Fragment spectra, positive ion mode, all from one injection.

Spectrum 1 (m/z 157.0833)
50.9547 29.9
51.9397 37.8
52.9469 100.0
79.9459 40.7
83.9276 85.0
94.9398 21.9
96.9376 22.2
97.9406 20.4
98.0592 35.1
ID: Reads as inorganic or metal-containing ion.

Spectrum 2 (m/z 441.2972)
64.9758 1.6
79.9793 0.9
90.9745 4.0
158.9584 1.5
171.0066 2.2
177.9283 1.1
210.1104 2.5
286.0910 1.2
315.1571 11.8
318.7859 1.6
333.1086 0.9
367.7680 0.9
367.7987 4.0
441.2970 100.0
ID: Tentative composition C26H42NaO4+. The call may need more than this one scan.

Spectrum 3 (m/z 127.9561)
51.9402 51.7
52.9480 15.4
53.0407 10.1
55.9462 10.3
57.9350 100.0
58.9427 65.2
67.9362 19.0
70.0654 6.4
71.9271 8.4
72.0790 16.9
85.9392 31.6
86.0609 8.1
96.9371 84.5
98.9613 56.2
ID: Reads as inorganic or metal-containing ion.

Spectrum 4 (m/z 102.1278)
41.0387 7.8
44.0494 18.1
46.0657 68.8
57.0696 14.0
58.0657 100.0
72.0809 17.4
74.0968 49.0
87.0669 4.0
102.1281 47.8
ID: Likely Triethylamine, CCN(CC)CC (C6H15N, [M+H]+). Class: Organonitrogen compounds.
Possible structures for C6H15N [M+H]+ (probability): Triethylamine, CCN(CC)CC: 0.80; none of these: 0.20
Fragment ions: 41.0387: C3H5+ (C3H11N lost); 44.0494: C2H6N+ (C4H10 lost); 46.0657: C2H8N+ (C4H8 lost); 57.0696: C4H9+ (C2H7N lost); 58.0657: C3H8N+ (C3H8 lost); 72.0809: C4H10N+ (C2H6 lost); 74.0968: C4H12N+ (C2H4 lost); 102.1281: C6H16N+ precursor

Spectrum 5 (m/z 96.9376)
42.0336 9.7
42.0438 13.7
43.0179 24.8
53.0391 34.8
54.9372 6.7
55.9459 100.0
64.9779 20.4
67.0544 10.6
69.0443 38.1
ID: Reads as inorganic or metal-containing ion.

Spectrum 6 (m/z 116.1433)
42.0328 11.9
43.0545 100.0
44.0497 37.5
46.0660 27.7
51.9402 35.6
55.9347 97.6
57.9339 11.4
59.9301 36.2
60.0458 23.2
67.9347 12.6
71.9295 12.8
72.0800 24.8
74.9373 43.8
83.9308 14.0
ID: Ion C7H18N+, likely [M+H]+ of C7H17N; structure open. Much of the strong signal is not assigned to this ion.

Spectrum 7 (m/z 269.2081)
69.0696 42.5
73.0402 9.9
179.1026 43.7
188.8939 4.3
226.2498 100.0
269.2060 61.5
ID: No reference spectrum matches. Formula: undetermined. Low-mass fragments fit 69.0696 C5H9+.

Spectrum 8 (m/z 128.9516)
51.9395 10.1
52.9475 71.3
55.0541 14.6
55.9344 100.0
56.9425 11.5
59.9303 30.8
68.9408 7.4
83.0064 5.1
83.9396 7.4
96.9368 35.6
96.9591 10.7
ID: Reads as inorganic or metal-containing ion.

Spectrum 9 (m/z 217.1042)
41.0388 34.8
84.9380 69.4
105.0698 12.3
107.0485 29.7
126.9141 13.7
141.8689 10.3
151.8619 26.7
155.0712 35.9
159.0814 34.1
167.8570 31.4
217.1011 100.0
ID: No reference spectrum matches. Formula: undetermined. Low-mass fragments fit 105.0698 C8H9+, 41.0388 C3H5+.

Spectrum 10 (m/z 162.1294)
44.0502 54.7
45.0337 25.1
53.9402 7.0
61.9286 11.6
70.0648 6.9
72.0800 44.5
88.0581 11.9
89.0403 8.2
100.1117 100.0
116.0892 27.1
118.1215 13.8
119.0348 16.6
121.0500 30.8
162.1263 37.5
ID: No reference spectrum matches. Formula: undetermined. Low-mass fragments fit 100.1117 C6H14N+, 72.0800 C4H10N+, 44.0502 C2H6N+.

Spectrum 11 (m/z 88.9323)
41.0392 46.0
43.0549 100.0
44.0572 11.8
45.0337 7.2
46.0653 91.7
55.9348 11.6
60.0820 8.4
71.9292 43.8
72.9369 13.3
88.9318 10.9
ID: Probably not a sample metabolite as such: iron adduct ion, FeHO2+.

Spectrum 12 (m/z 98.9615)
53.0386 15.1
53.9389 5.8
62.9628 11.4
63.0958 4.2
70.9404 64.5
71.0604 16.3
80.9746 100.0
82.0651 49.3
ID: Reads as inorganic or metal-containing ion.

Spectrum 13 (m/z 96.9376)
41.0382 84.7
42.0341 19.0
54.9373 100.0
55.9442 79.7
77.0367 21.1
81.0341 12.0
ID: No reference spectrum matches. Formula: undetermined.

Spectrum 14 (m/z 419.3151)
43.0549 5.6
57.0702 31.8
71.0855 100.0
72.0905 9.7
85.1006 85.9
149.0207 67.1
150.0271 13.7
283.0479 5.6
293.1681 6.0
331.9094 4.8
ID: Tentative composition C26H43O4+. The call may need more than this one scan.
Fragment ions: 43.0549: C3H7+; 57.0702: C4H9+; 71.0855: C5H11+; 85.1006: C6H13+

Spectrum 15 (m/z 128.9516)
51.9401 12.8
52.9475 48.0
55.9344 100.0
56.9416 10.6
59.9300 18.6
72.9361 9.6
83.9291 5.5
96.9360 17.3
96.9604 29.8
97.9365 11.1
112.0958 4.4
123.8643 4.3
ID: Reads as inorganic or metal-containing ion.

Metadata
Organism: Homo sapiens
Mass spectrometer: 6545 Q-TOF LC/MS
Study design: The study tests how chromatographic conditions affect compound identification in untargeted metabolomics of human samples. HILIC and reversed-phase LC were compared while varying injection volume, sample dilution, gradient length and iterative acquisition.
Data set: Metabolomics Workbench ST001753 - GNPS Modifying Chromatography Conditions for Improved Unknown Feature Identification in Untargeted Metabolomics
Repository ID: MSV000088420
